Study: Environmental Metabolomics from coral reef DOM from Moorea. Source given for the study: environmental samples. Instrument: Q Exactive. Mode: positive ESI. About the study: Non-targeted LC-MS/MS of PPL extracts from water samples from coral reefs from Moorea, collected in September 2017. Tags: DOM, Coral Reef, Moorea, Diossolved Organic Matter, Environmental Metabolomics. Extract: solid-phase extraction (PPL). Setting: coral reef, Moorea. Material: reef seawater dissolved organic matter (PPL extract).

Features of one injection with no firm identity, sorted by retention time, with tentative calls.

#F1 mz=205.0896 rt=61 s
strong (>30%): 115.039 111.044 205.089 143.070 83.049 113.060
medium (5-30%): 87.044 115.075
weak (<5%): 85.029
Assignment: Assigned ions: 115.039 C5H7O3+, 111.044 C6H7O2+. Ion formula probably C9H17O3S+. Confidence 0.60.
Possible structures for C9H17O3S [M]+ (probability): COC(=O)CCC(=O)CC[S+](C)C (in silico), p=14%; none of these, p=86%

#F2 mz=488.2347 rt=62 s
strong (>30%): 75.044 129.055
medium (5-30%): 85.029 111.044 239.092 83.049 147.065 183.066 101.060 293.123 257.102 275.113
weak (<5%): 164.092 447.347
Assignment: [M+NH4]+ of C19H34O13; a weak lead is COC1OC(C)C(OC2OC(C)C(O)C(O)C2O)C(OC2OC(C)C(O)C(O)C2O)C1O or something close to it. Confidence 0.50.

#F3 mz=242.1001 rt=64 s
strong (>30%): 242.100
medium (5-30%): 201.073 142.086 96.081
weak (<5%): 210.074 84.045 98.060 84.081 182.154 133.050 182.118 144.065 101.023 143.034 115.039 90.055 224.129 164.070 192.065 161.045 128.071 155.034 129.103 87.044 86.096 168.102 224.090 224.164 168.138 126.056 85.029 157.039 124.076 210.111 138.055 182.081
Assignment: Precursor loses CH4O to 210.074. Peaks explained: 210.074 C8H13NNaO4+, 201.073 C7H14NaO5+, 142.086 C7H12NO2+, 98.060 C5H8NO+, 96.081 C6H10N+, 84.045 C4H6NO+. Ion formula probably C9H17NNaO5+. Confidence 0.80.

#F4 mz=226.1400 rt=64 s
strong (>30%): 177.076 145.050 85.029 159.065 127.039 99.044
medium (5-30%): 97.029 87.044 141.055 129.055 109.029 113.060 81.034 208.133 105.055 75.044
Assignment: By mass alone: 105.055 C4H9O3+, 87.044 C4H7O2+, 75.044 C3H7O2+. Formula: undetermined. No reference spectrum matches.

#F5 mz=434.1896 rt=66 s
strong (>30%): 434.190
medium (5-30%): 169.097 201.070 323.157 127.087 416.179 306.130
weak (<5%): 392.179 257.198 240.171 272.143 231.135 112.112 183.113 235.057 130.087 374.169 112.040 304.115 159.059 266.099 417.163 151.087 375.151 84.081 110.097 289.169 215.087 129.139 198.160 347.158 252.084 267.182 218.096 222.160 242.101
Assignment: Precursor loses H2O to 416.179, C2H2O to 392.179, C2H4O2 to 374.169. Likely formula C17H31N5O4S2 ([M+H]+, ion C17H32N5O4S2+). Confidence 0.85.

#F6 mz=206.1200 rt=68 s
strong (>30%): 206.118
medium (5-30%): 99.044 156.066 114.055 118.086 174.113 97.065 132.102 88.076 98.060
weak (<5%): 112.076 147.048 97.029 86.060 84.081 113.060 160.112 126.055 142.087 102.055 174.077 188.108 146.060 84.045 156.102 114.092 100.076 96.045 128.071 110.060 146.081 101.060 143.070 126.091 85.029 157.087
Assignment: Fragment formulas: 118.086 C5H12NO2+, 114.055 C5H8NO2+, 99.044 C5H7O2+. Likely formula C12H15NO2 ([M+H]+, ion C12H16NO2+). Confidence 0.78.

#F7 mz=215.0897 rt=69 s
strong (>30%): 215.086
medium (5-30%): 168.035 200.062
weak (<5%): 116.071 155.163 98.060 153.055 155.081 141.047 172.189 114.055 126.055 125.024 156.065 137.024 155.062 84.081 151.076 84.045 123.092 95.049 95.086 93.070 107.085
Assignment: By mass alone: 98.060 C5H8NO+, 84.081 C5H10N+. Formula: undetermined. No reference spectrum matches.

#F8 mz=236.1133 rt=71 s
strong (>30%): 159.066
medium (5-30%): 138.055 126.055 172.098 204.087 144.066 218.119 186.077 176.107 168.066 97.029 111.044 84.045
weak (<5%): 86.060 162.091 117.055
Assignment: Fragments: 159.066 C7H11O4+, 138.055 C7H8NO2+. Ion formula probably C9H18NO6+. Confidence 0.85.
Possible structures (probability): triacetin, CC(=O)OCC(COC(C)=O)OC(C)=O as [M+NH4]+, p=19%; Methyl 2-acetamido-2-deoxy-glucopyranoside, COC1OC(CO)C(O)C(O)C1NC(C)=O as [M+H]+, p=8%; none of these, p=73%

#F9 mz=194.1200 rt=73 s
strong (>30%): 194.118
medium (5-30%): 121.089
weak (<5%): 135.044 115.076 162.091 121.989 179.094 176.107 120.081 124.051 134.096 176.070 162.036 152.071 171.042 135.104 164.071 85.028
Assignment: Likely formula C11H15NO2 ([M+H]+, ion C11H16NO2+). Confidence 0.86.

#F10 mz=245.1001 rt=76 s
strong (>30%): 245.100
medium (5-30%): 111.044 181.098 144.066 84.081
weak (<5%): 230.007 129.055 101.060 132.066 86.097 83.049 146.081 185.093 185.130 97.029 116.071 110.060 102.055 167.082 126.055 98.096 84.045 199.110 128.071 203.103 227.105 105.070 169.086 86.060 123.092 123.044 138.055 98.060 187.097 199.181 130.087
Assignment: By mass alone: 129.055 C6H9O3+, 101.060 C5H9O2+, 86.097 C5H12N+, 84.081 C5H10N+, 83.049 C5H7O+. Often a marker: 86.097 (leucine or isoleucine immonium), 84.081 (lysine or pipecolate immonium); isomers are possible. Formula: undetermined. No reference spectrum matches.

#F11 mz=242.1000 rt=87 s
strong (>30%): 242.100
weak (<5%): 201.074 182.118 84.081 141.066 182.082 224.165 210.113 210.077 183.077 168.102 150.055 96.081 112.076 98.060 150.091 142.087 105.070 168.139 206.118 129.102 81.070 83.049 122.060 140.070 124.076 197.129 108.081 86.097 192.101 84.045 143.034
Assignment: Ion formula probably C9H17NNaO5+. A better scan would help confirm this. Confidence 0.78.

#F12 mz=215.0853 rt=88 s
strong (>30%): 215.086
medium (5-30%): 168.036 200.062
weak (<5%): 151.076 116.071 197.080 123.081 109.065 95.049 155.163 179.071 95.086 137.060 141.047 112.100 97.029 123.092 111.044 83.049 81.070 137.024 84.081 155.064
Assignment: Candidate ion formulas, none certain: C9H15N2O2S+ (score 0.53, explains 80%). Under C9H15N2O2S+: peaks explained: 151.076 C9H11O2+, 116.071 C5H10NO2+. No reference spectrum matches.

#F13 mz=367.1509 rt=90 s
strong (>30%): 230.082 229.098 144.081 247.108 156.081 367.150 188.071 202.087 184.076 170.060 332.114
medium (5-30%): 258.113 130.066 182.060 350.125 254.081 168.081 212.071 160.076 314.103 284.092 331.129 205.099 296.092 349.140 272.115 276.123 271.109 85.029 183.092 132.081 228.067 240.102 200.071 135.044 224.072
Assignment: Precursor loses NH3 to 350.125, H2O + NH3 to 332.114, 2 H2O to 331.129, C6H10O5 to 205.099. By mass alone: 156.081 C11H10N+, 144.081 C10H10N+, 132.081 C9H10N+, 130.066 C9H8N+, 85.029 C4H5O2+. Often a marker: 130.066 (indole methylene); isomers are possible. Candidate ion formulas, none certain: C17H23N2O7+ (score 0.86, explains 97%). Top candidate: [M+H]+ of C17H22N2O7. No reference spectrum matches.

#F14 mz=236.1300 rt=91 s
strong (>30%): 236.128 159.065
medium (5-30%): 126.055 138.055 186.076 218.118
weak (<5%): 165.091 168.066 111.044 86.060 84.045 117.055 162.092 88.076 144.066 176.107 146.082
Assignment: Assigned ions: 218.118 C13H16NO2+, 138.055 C7H8NO2+, 126.055 C6H8NO2+. Likely formula C13H17NO3 ([M+H]+, ion C13H18NO3+).

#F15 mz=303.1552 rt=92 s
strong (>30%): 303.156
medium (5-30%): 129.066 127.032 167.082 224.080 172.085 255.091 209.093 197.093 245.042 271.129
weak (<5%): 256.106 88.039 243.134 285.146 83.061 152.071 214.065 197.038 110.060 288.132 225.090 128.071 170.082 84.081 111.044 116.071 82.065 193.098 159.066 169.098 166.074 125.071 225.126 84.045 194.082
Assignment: Precursor loses CH4O to 271.129, C2H4O2 to 243.134. Ion formula probably C13H23N2O6+. Another ion of the same compound would help confirm this. Confidence 0.86.

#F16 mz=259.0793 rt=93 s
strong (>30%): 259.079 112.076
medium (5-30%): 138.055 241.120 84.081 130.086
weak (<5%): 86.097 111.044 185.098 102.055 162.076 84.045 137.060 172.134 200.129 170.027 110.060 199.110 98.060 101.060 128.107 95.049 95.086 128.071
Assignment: By mass alone: 138.055 C7H8NO2+, 112.076 C6H10NO+, 102.055 C4H8NO2+, 84.081 C5H10N+, 84.045 C4H6NO+. Formula: undetermined. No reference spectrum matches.
